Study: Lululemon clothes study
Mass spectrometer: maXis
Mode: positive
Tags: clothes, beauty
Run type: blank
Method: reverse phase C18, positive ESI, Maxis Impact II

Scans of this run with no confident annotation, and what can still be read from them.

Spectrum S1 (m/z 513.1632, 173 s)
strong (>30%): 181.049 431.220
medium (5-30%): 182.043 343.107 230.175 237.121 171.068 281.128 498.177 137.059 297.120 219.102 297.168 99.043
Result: Ion formula probably C23H29O13+. A better scan would help confirm this.

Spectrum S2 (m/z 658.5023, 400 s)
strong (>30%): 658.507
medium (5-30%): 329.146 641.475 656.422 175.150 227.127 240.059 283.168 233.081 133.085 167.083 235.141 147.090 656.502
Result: Ion formula probably C33H72NO11+. A better scan would help confirm this.

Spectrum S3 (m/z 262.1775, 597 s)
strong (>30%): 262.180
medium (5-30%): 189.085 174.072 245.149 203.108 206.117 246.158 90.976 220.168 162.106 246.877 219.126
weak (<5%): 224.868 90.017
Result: Losses from the precursor: NH3 to 245.149, C2H2O to 220.168, C4H8 to 206.117. Formula: undetermined. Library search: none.

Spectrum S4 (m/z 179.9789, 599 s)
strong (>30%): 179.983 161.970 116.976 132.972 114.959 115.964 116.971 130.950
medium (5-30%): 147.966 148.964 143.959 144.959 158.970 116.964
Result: Losses from the precursor: 2 H2O to 143.959, CH2O2 + H2O to 115.964. Formula: undetermined. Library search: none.
